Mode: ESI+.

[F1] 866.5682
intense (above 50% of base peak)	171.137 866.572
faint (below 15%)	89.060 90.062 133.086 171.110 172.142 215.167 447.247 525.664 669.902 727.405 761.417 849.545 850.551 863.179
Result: [M+NH4]+ of C40H80O18; best candidate, uncertain: CCCCCCCC(=O)OCCOCCOCCOCCOCCOCCOCCOCCOCCOCCOCCOCCOCCOCCOCCOCCO. Class: Fatty Acyls. This scan alone may not settle the call. Observed at 5.0 min.
Peak formulas, by exact mass: 89.060 C4H9O2+; 171.137 C10H19O2+; 849.545 C40H81O18+ loss of NH3; 866.572 C40H84NO18+ precursor
Candidates for C40H80O18 [M+NH4]+, with the chance of each: 68% CCCCCCCC(=O)OCCOCCOCCOCCOCCOCCOCCOCCOCCOCCOCCOCCOCCOCCOCCOCCO; 32% not listed

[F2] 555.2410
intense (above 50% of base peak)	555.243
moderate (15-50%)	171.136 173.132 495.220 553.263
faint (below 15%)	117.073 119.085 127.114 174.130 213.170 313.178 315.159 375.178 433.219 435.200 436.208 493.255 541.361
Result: Tentative composition C25H40NaO12+. This scan alone may not settle the call. Observed at 5.1 min.
Peak formulas, by exact mass: 119.085 C9H11+; 173.132 C13H17+; 313.178 C18H26NaO3+; 375.178 C19H28NaO6+; 495.220 C23H36NaO10+ loss of C2H4O2; 555.243 C25H40NaO12+ precursor

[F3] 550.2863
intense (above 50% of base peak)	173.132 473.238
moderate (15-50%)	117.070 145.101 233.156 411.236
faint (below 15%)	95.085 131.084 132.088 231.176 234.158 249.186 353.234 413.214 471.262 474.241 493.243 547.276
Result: Tentative composition C25H44NO12+. This scan alone may not settle the call. Observed at 5.1 min.
Peak formulas, by exact mass: 95.085 C7H11+; 117.070 C9H9+; 145.101 C11H13+; 173.132 C13H17+; 249.186 C16H25O2+; 411.236 C22H35O7+; 413.214 C21H33O8+; 473.238 C23H37O10+ loss of C2H7NO2

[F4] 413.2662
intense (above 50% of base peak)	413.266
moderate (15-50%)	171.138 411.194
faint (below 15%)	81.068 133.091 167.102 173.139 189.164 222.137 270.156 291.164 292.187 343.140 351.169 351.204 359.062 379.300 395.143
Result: Tentative composition C24H38NaO4+. This scan alone may not settle the call. Observed at 5.1 min.

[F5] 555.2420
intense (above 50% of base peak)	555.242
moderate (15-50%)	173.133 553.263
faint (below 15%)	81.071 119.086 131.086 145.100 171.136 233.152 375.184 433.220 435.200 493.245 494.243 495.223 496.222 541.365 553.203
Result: Tentative composition C25H40NaO12+. This scan alone may not settle the call. Observed at 5.1 min.
Peak formulas, by exact mass: 119.086 C9H11+; 131.086 C10H11+; 145.100 C11H13+; 173.133 C13H17+; 375.184 C14H31O11+; 495.223 C25H35O10+ loss of H5NaO2; 555.242 C25H40NaO12+ precursor

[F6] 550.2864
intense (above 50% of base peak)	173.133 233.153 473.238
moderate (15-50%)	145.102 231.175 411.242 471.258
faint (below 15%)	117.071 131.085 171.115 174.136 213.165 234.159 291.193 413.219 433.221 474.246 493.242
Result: Tentative composition C25H44NO12+. This scan alone may not settle the call. Observed at 5.1 min.
Peak formulas, by exact mass: 131.085 C10H11+; 173.133 C13H17+; 213.165 C16H21+; 231.175 C16H23O+; 233.153 C15H21O2+; 291.193 C18H27O3+; 433.221 C24H33O7+; 471.258 C24H39O9+ loss of CH5NO3; 473.238 C23H37O10+ loss of C2H7NO2; 474.246 C23H38O10+•

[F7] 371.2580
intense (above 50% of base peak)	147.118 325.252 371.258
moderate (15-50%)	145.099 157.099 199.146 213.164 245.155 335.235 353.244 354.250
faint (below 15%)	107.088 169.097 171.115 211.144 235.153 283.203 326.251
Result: The ion is C24H35O3+. This scan alone may not settle the call. Observed at 5.1 min.

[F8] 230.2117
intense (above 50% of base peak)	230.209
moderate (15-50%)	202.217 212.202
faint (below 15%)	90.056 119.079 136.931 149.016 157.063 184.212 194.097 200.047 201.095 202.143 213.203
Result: Tentative composition C13H28NO2+. Observed at 5.1 min.

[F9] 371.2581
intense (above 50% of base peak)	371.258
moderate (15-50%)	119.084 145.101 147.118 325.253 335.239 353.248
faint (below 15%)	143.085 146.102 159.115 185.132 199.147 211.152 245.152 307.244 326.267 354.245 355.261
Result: The ion is C24H35O3+. Observed at 5.1 min.

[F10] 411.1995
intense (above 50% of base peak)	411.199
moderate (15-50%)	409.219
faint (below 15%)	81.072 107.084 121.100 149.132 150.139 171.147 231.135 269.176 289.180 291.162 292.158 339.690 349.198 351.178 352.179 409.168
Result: The ion is C19H32NaO8+. This scan alone may not settle the call. Observed at 5.1 min.

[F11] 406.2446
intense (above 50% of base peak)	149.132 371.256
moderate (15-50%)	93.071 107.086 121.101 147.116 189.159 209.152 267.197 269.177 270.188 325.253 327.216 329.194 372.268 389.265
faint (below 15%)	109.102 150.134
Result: The ion is C19H36NO8+. Observed at 5.1 min.

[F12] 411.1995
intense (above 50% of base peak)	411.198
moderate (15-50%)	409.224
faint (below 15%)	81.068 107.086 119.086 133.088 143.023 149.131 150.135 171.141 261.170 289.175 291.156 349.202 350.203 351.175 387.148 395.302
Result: Tentative composition C19H32NaO8+. Observed at 5.1 min.

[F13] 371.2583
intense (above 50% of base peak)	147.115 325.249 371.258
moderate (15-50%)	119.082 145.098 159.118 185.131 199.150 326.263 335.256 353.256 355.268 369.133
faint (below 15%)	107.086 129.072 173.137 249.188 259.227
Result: Tentative composition C24H35O3+. Observed at 5.1 min.

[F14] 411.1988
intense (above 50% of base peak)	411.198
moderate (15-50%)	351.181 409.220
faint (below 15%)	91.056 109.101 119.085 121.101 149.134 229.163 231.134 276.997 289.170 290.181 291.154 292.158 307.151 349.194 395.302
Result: Tentative composition C19H32NaO8+. Observed at 5.2 min.

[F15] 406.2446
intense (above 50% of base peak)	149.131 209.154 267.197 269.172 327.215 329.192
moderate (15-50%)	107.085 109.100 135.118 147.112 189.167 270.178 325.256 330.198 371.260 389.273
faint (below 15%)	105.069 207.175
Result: The ion is C19H36NO8+. This scan alone may not settle the call. Observed at 5.2 min.

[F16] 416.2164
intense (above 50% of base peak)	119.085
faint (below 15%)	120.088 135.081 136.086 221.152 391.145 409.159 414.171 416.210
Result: Low-mass fragments fit 135.081 C9H11O+, 119.085 C9H11+. Observed at 5.2 min.

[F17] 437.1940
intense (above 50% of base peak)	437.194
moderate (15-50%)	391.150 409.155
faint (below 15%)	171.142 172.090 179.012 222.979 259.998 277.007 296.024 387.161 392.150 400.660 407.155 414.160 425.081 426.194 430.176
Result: Tentative composition C24H30NaO6+. This scan alone may not settle the call. Observed at 5.2 min.

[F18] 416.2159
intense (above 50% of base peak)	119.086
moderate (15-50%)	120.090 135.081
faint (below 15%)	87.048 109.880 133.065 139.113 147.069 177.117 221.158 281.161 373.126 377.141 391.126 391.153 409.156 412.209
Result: Low-mass fragments fit 135.081 C9H11O+, 119.086 C9H11+. Observed at 5.2 min.

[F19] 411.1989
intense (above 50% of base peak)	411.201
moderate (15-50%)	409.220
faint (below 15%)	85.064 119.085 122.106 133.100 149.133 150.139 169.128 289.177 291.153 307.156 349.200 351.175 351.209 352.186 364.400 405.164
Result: Likely formula C19H32O8 ([M+Na]+, ion C19H32NaO8+). Observed at 5.2 min.
Peak formulas, by exact mass: 85.064 C5H9O+; 119.085 C9H11+; 149.133 C11H17+; 289.177 C16H26NaO3+; 349.200 C18H30NaO5+ loss of CH2O3; 351.175 C17H28NaO6+ loss of C2H4O2; 411.201 C19H32NaO8+ precursor

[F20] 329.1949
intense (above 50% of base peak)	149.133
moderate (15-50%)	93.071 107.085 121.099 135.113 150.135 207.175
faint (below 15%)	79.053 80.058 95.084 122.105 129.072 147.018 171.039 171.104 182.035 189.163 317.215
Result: The ion is C17H29O6+. This scan alone may not settle the call. Observed at 5.2 min.

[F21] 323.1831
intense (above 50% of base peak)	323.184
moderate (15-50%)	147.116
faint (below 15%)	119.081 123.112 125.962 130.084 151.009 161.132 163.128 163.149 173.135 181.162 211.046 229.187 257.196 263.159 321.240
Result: Tentative composition C16H28NaO5+. This scan alone may not settle the call. Observed at 5.2 min.

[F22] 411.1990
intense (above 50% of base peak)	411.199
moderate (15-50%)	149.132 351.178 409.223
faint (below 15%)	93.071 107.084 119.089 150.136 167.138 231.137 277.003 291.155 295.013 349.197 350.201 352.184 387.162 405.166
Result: Likely formula C19H32O8 ([M+Na]+, ion C19H32NaO8+). This scan alone may not settle the call. Observed at 5.2 min.
Peak formulas, by exact mass: 149.132 C11H17+; 291.155 C15H24NaO4+; 349.197 C18H30NaO5+ loss of CH2O3; 351.178 C17H28NaO6+ loss of C2H4O2; 411.199 C19H32NaO8+ precursor

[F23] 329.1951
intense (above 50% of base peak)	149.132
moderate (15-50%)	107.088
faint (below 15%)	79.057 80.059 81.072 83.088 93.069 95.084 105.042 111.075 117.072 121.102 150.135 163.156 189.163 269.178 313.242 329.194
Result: Likely formula C17H28O6 ([M+H]+, ion C17H29O6+). This scan alone may not settle the call. Observed at 5.2 min.
Peak formulas, by exact mass: 93.069 C7H9+; 121.102 C9H13+; 149.132 C11H17+; 189.163 C14H21+; 329.194 C17H29O6+ precursor

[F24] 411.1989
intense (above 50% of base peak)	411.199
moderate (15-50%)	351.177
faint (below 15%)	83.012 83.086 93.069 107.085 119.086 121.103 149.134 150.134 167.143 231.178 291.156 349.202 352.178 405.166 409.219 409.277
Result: The ion is C19H32NaO8+. This scan alone may not settle the call. Observed at 5.2 min.

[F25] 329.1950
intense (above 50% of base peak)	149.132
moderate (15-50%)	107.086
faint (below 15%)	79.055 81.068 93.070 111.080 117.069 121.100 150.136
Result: The ion is C17H29O6+. This scan alone may not settle the call. Observed at 5.2 min.
Peak formulas, by exact mass: 79.055 C6H7+; 93.070 C7H9+; 121.100 C9H13+; 149.132 C11H17+

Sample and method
Organism: Homo sapiens
Mass spectrometer: maXis impact HD
Sample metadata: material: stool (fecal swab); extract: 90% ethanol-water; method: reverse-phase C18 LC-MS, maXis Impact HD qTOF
Project: American Gut Phase 1 - Metabolomics
Tags: human, stool, fecal, metabolome
Accession: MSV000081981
